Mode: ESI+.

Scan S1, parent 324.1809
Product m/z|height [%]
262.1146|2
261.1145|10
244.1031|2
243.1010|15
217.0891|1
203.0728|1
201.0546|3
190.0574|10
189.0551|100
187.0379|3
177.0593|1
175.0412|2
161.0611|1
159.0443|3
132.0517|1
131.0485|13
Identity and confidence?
The ion is C17H26NO5+. Some main peaks are unassigned, so the spectrum may be mixed. RT 4.3 min.

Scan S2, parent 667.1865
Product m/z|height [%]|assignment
622.0281|1|
315.0875|1|
275.0809|2|
274.0789|19|
273.0757|100|C15H13O5+
255.0870|1|
237.0750|1|
231.0508|3|
228.0870|3|
213.0393|1|
195.0288|2|
189.0393|3|
181.0489|1|
179.0332|1|
171.0285|5|C7H7O5+
159.0287|2|
154.0213|2|
153.0178|33|C7H5O4+
147.0646|2|
147.0430|3|
145.0493|3|
129.0543|4|
127.0385|6|C6H7O3+
111.0436|2|
109.0280|2|
105.0180|2|
85.0282|4|
Best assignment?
[M+H]+ of C30H34O17; probably 6''-O-Malonylnaringin, CC1OC(OC2C(Oc3cc(O)c4c(c3)OC(c3ccc(O)cc3)CC4=O)OC(COC(=O)CC(=O)O)C(O)C2O)C(O)C(O)C1O or a near isomer. Likely class: Flavonoids. RT 4.3 min.
Possible structures for C30H34O17 [M+H]+ (probability): 6''-O-Malonylnaringin, CC1OC(OC2C(Oc3cc(O)c4c(c3)OC(c3ccc(O)cc3)CC4=O)OC(COC(=O)CC(=O)O)C(O)C2O)C(O)C(O)C1O, p=0.72; something else, p=0.28

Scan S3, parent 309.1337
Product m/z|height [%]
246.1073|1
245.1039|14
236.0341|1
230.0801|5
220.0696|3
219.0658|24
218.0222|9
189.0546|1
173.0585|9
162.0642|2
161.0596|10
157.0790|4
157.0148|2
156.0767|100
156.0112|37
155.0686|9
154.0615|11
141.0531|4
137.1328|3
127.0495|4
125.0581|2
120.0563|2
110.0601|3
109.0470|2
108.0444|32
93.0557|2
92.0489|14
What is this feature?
Fragments with one fitting formula: 156.0767 C6H10N3O2+, 108.0444 C6H6NO+, 92.0489 C6H6N+. RT 4.4 min.

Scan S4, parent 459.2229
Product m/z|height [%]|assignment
212.1723|16|
211.1695|100|C13H23O2+
194.1622|16|
193.1589|93|C13H21O+
176.1519|7|
175.1483|48|C13H19+
165.1638|11|C12H21+
159.0286|4|C6H7O5+
153.1275|8|C10H17O+
152.1510|4|
151.1480|29|C11H19+
151.1118|14|C10H15O+
149.1333|12|
145.0492|3|
139.1119|6|C9H15O+
138.0992|5|
137.0957|30|C9H13O+
136.1205|11|
135.1165|96|C10H15+
134.1040|3|
133.1012|18|C10H13+
127.1110|2|
127.0385|9|C6H7O3+
123.1164|8|C9H15+
123.0800|11|C8H11O+
121.1007|9|C9H13+
119.0856|15|C9H11+
113.0961|2|
110.1045|6|
109.1009|57|C8H13+
109.0650|5|C7H9O+
109.0287|5|C6H5O2+
107.0861|8|C8H11+
105.0697|3|
95.0852|9|C7H11+
85.0279|3|
Which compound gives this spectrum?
Tentatively CC1=CC(=O)CC(C)(C)C1CCC(C)OC1OC(COC(=O)CC(=O)O)C(O)C(O)C1O or a related isomer (C22H34O10, [M+H]+). Likely class: Fatty Acyls. RT 4.4 min.
Possible structures for C22H34O10 [M+H]+ (probability): CC1=CC(=O)CC(C)(C)C1CCC(C)OC1OC(COC(=O)CC(=O)O)C(O)C(O)C1O, p=0.68; something else, p=0.32

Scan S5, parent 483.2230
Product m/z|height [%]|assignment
303.1217|17|C17H19O5+
237.1850|17|C15H25O2+
236.1735|18|
235.1694|100|C15H23O2+
231.0573|18|
219.1739|17|C15H23O+
218.1623|12|
217.1587|62|C15H21O+
201.1641|30|C15H21+
199.1486|22|C15H19+
189.1637|17|C14H21+
189.0543|13|C11H9O3+
175.1485|11|C13H19+
175.1116|15|C12H15O+
173.1319|11|C13H17+
161.1331|19|C12H17+
161.0944|22|
159.1172|19|C12H15+
159.0279|18|C6H7O5+
157.1016|13|C12H13+
150.0970|9|
149.0961|90|C10H13O+
147.1172|21|C11H15+
145.1008|23|C11H13+
145.0499|16|C6H9O4+
137.0953|11|C9H13O+
135.0805|10|C9H11O+
133.1009|33|C10H13+
127.0386|39|C6H7O3+
121.1005|12|C9H13+
119.0848|14|C9H11+
109.1008|11|C8H13+
109.0639|9|C7H9O+
109.0274|20|C6H5O2+
107.0856|12|C8H11+
85.0282|12|C4H5O2+
Identity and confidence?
C24H35O10+; most likely C24H34O10 as [M+H]+. No structure assigned. RT 4.2 min.

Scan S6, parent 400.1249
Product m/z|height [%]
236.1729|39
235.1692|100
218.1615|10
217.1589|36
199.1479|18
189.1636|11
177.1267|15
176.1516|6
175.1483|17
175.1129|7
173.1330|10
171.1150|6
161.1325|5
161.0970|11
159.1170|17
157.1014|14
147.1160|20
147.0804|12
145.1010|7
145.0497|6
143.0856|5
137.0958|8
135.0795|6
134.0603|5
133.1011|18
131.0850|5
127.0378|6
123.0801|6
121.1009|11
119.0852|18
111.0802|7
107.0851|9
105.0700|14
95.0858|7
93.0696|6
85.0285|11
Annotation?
Fragments with one fitting formula: 173.1330 C13H17+, 161.1325 C12H17+, 159.1170 C12H15+, 157.1014 C12H13+, 147.1160 C11H15+, 145.1010 C11H13+, 143.0856 C11H11+, 137.0958 C9H13O+, 133.1011 C10H13+, 131.0850 C10H11+, 123.0801 C8H11O+, 121.1009 C9H13+, 119.0852 C9H11+, 111.0802 C7H11O+, 107.0851 C8H11+, 105.0700 C8H9+, 95.0858 C7H11+, 93.0696 C7H9+, 85.0285 C4H5O2+. RT 4.2 min.

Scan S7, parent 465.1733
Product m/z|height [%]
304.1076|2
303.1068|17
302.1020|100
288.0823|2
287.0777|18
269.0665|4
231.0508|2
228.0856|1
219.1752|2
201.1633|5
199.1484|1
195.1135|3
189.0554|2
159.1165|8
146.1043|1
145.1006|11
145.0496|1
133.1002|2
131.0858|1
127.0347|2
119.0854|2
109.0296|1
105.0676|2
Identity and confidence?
Fragments with one fitting formula: 159.1165 C12H15+, 145.1006 C11H13+. RT 4.3 min.

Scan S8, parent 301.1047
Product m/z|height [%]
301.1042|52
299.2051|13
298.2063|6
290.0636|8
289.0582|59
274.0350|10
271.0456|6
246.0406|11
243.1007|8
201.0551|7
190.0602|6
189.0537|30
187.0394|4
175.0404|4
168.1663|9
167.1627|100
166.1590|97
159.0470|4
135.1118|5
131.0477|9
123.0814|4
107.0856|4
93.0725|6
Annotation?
The ion is C15H18NaO5+. Another ion of the same compound would help confirm this. Some main peaks are unassigned, so the spectrum may be mixed. RT 4.4 min.

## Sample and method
Source given for the study: food metagenome
Acquired on: maXis
Method: dilution 1x
Extract: ethanol
Data set: GFOP - Food - Plate16 fruit/veg
Tags: Global FoodOmics, GFOP, food, fruit, vegetable, metabolome
Accession: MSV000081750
